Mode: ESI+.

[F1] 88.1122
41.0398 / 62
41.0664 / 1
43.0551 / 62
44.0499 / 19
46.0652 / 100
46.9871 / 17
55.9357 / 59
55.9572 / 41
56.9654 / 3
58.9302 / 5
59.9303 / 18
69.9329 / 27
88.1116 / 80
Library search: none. No formula scored well. Precursor loses C3H6 to 46.0652, C2H7N to 43.0551. Low-mass fragments fit 46.0652 C2H8N+.

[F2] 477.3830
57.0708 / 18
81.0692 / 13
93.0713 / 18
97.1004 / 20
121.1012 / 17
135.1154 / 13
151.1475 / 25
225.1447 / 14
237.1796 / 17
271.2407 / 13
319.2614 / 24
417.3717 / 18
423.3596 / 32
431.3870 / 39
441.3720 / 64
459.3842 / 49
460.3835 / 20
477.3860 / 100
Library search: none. No formula scored well. Low-mass fragments fit 151.1475 C11H19+, 121.1012 C9H13+.

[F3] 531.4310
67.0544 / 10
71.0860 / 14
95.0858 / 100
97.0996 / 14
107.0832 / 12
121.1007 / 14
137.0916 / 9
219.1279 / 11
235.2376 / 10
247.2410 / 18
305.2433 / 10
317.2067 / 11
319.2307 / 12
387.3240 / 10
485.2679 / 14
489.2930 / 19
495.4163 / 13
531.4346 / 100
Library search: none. Candidate ion formulas, none certain: C36H55N2O+, score 0.22. Low-mass fragments fit 121.1007 C9H13+, 95.0858 C7H11+, 67.0544 C5H7+.

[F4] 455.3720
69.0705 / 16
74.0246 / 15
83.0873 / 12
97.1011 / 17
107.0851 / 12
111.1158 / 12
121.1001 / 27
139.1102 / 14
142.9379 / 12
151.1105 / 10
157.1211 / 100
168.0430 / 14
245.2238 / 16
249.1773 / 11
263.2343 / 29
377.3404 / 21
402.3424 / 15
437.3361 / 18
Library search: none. No formula scored well. Low-mass fragments fit 107.0851 C8H11+, 97.1011 C7H13+.

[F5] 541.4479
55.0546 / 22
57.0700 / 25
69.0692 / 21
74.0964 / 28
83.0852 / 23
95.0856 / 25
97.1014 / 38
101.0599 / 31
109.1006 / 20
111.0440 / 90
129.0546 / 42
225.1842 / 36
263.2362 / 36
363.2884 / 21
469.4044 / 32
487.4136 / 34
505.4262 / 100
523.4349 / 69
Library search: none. Candidate ion formulas, none certain: C33H57N4O2+, score 0.15. Precursor loses 2 H2O to 505.4262. Low-mass fragments fit 129.0546 C6H9O3+, 111.0440 C6H7O2+, 109.1006 C8H13+, 101.0599 C5H9O2+, 97.1014 C7H13+, 95.0856 C7H11+, 83.0852 C6H11+, 74.0964 C4H12N+, 57.0700 C4H9+.

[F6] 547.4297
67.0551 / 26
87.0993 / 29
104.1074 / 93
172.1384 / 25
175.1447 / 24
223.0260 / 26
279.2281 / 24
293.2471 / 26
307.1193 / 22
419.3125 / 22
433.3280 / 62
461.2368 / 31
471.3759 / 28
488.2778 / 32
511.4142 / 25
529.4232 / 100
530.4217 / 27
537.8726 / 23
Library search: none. No formula scored well.

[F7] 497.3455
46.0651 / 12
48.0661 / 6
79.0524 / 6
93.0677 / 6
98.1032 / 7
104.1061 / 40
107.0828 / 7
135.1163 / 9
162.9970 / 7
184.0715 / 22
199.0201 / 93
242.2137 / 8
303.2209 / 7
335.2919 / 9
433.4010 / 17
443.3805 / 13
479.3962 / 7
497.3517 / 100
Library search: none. No formula scored well. Low-mass fragments fit 135.1163 C10H15+, 46.0651 C2H8N+.

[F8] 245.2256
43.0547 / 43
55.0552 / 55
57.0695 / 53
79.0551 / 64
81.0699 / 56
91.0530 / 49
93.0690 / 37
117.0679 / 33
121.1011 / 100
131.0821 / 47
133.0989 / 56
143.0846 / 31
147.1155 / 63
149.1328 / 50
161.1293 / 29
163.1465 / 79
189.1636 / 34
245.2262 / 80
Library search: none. No formula scored well. Precursor loses C4H8 to 189.1636. Low-mass fragments fit 121.1011 C9H13+, 81.0699 C6H9+, 57.0695 C4H9+.

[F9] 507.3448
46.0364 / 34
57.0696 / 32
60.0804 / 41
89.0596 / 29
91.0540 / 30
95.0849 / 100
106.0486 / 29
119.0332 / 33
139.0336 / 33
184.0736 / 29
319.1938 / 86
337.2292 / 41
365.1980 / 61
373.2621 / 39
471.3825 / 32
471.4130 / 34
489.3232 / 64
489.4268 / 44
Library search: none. No formula scored well. Low-mass fragments fit 95.0849 C7H11+, 91.0540 C7H7+, 89.0596 C4H9O2+, 60.0804 C3H10N+, 57.0696 C4H9+. Often a marker: 91.0540 (benzyl or tropylium), 89.0596 (polyethylene glycol unit); isomers are possible.

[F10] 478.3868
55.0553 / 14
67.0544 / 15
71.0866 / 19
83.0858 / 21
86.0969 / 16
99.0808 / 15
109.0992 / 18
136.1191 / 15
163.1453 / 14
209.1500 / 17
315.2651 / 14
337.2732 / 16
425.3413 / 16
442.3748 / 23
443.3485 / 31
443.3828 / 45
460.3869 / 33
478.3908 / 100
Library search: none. No formula scored well. Precursor loses H2O + NH3 to 443.3485. Low-mass fragments fit 83.0858 C6H11+, 67.0544 C5H7+.

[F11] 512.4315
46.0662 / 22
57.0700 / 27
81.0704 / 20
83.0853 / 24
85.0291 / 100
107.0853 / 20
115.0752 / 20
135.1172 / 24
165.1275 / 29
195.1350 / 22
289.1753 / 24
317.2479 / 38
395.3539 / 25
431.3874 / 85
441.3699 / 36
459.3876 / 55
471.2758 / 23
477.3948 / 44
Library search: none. No formula scored well. Precursor loses H2O + NH3 to 477.3948. Low-mass fragments fit 165.1275 C11H17O+, 115.0752 C6H11O2+, 107.0853 C8H11+, 83.0853 C6H11+, 57.0700 C4H9+.

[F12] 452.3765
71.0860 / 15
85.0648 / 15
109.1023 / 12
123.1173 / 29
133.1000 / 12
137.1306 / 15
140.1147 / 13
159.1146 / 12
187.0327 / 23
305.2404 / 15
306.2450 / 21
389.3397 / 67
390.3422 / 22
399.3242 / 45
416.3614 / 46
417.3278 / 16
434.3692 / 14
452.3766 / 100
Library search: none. No formula scored well. Low-mass fragments fit 85.0648 C5H9O+.

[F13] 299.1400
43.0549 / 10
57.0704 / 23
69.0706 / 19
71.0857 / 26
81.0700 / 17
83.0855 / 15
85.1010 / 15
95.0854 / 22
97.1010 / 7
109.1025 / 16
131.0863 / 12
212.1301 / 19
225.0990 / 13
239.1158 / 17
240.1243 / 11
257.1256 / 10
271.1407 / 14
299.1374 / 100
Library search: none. No formula scored well. Low-mass fragments fit 97.1010 C7H13+, 95.0854 C7H11+, 85.1010 C6H13+, 83.0855 C6H11+, 81.0700 C6H9+, 71.0857 C5H11+.

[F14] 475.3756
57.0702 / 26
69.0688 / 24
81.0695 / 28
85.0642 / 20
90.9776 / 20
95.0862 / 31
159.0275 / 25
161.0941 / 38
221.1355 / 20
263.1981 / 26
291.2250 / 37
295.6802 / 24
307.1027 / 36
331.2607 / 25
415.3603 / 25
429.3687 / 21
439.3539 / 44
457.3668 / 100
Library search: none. No formula scored well. Precursor loses 2 H2O to 439.3539, CH2O2 to 429.3687. Low-mass fragments fit 85.0642 C5H9O+, 81.0695 C6H9+, 57.0702 C4H9+.

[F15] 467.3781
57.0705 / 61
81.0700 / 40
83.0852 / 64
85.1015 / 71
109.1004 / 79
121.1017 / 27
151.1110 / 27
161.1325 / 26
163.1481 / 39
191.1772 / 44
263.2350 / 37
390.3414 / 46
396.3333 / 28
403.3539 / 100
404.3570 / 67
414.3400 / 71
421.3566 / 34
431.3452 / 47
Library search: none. No formula scored well. Low-mass fragments fit 163.1481 C12H19+, 161.1325 C12H17+, 85.1015 C6H13+, 83.0852 C6H11+, 81.0700 C6H9+.

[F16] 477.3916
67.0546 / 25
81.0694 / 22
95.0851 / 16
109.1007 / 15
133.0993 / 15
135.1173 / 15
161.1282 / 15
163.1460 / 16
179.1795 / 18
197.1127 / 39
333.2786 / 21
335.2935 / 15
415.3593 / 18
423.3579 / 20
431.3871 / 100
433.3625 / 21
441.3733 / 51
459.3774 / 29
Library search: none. No formula scored well. Low-mass fragments fit 161.1282 C7H17N2O2+, 109.1007 C8H13+, 95.0851 C7H11+, 81.0694 C6H9+.

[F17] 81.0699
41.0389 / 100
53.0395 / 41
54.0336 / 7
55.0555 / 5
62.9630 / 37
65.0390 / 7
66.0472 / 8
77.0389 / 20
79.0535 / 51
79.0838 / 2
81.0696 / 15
Ion formula probably C6H9+. This spectrum alone may not be enough to confirm it.

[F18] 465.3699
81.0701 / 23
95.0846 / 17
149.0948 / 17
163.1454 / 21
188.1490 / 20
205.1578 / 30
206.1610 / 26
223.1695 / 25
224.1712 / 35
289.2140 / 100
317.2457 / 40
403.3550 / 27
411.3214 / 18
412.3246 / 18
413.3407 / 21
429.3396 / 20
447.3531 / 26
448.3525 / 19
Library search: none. No formula scored well. Low-mass fragments fit 81.0701 C6H9+.

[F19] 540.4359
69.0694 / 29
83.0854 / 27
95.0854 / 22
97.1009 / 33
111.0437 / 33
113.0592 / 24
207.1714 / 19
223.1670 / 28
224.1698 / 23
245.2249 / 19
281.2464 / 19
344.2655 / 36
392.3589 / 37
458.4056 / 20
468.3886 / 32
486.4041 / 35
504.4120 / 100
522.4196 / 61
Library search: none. No formula scored well. Precursor loses 3 H2O to 486.4041. Low-mass fragments fit 113.0592 C6H9O2+, 111.0437 C6H7O2+, 97.1009 C7H13+, 95.0854 C7H11+, 83.0854 C6H11+, 69.0694 C5H9+.

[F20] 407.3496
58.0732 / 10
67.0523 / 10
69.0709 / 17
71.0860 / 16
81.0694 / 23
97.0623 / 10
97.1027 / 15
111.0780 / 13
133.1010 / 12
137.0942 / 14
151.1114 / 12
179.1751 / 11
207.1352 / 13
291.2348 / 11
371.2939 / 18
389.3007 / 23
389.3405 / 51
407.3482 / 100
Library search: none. No formula scored well. Low-mass fragments fit 151.1114 C10H15O+, 133.1010 C10H13+, 81.0694 C6H9+.

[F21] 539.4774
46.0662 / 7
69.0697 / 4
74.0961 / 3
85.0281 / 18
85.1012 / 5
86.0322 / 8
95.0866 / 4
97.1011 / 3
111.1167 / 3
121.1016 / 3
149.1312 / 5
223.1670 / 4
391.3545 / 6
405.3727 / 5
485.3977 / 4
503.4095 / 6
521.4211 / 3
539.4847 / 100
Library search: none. No formula scored well. Low-mass fragments fit 111.1167 C8H15+, 97.1011 C7H13+, 85.1012 C6H13+, 85.0281 C4H5O2+, 74.0961 C4H12N+, 69.0697 C5H9+.

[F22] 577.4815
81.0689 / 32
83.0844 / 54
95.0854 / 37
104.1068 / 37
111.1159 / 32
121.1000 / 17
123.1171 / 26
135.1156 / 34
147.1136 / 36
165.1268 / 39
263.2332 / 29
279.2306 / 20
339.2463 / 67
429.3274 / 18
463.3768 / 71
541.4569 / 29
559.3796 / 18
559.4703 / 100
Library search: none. No formula scored well. Precursor loses H2O to 559.4703. Low-mass fragments fit 165.1268 C11H17O+, 123.1171 C9H15+, 104.1068 C5H14NO+, 95.0854 C7H11+. Often a marker: 104.1068 (choline); isomers are possible.

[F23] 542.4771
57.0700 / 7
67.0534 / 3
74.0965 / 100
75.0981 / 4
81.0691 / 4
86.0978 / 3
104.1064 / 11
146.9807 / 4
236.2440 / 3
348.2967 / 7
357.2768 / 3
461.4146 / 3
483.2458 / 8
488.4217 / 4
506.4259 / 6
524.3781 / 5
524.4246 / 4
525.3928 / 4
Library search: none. Candidate ion formulas, none certain: C32H64NO5+, score 0.42. Low-mass fragments fit 104.1064 C5H14NO+, 74.0965 C4H12N+, 57.0700 C4H9+.

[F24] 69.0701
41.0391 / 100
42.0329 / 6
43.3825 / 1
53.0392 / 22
Ion formula probably C5H9+. Estimated probability 0.88.
Peaks: 41.0391: C3H5+ loss of C2H4; 53.0392: C4H5+ loss of CH4
Chance of each structure for C5H10O [M+H-H2O]+: 2-methyl-3-buten-2-ol, C=CC(C)(C)O 0.21; PRENOL, CC(C)=CCO 0.04; other 0.75

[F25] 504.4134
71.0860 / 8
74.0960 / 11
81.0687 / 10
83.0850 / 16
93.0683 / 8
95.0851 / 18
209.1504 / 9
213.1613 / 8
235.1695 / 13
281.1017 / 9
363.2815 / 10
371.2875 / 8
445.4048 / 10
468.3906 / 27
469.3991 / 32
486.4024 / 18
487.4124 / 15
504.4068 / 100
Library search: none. No formula scored well. Precursor loses H2O to 486.4024, 2 H2O to 468.3906. Low-mass fragments fit 95.0851 C7H11+, 83.0850 C6H11+, 74.0960 C4H12N+.

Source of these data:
Source: Homo sapiens
Acquired on: 6545 Q-TOF LC/MS
Data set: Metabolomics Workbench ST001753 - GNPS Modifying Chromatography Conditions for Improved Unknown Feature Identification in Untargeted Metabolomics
Tags: GNPS
MassIVE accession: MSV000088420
